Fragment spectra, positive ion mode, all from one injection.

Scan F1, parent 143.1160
41.038	71	C3H5+
42.042	19
51.023	19	C4H3+
53.002	12	C3HO+
69.033	21	C4H5O+
70.065	28	C4H8N+
81.069	15	C6H9+
98.059	43	C5H8NO+
126.090	100	C7H12NO+
141.054	18
Assignment: Ion formula C7H15N2O+; adduct and structure open. A better scan would help confirm this. Estimated probability 0.98. Retention time: 5.7 min. CE 20.

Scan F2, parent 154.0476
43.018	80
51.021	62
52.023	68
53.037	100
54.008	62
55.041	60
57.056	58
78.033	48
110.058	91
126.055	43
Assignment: Losses from the precursor: CO2 to 110.058. Fragments with one fitting formula: 43.018 C2H3O+. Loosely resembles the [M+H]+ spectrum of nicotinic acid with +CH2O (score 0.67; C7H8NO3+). Retention time: 5.5 min. CE 20.

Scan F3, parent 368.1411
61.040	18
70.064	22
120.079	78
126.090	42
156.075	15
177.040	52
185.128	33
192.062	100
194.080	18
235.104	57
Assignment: Fragments with one fitting formula: 70.064 C4H8N+. Tentative formulas, best first: C16H22N3O7+ 0.21. The spectrum may be mixed. Retention time: 5.8 min. CE 20.

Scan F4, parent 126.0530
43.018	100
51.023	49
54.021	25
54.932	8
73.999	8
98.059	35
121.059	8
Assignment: Losses from the precursor: CO to 98.059. Fragments with one fitting formula: 43.018 C2H3O+. Tentative formulas, best first: C6H8NO2+ 0.30. Retention time: 5.8 min. CE 20.

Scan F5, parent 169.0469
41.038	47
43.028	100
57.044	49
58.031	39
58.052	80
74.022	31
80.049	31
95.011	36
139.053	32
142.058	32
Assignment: Fragments with one fitting formula: 74.022 C2H4NO2+, 57.044 C2H5N2+, 41.038 C3H5+. Retention time: 5.5 min. CE 20.

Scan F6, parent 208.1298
43.054	22	C3H7+
56.049	43	C3H6N+
58.064	100	C3H8N+
60.079	82	C3H10N+
84.080	52	C5H10N+
103.051	36
131.048	30	C9H7O+
148.108	24
149.108	30
208.130	32	precursor
Assignment: Tentative composition C12H18NO2+. The call may need more than this one scan. Estimated probability 0.56. Retention time: 5.6 min. CE 20.

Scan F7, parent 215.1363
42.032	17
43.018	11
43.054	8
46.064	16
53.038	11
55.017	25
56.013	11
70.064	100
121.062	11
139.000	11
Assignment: Fragments with one fitting formula: 70.064 C4H8N+, 56.013 C2H2NO+, 55.017 C3H3O+, 46.064 C2H8N+, 43.054 C3H7+, 42.032 C2H4N+. Tentative formulas, best first: C10H19N2O3+ 0.29. Retention time: 5.6 min. CE 20.

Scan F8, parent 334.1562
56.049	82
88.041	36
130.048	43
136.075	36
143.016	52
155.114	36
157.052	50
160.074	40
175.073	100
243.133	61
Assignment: Fragments with one fitting formula: 56.049 C3H6N+. Retention time: 5.7 min. CE 20.

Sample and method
Source: Homo sapiens
Acquired on: Bruker TIMS tof MS
Study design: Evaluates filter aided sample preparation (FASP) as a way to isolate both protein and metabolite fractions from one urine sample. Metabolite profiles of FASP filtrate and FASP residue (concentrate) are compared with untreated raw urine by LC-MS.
Extract: untreated raw urine
Material: urine
Sample: factor: Metabolite peak Area; sample source: Urine; chromatography: Reversed phase; Bruker Intensity Solo 1.8 C18-2 (2.1 × 100 mm 1.8 μm 90 Å)
Title: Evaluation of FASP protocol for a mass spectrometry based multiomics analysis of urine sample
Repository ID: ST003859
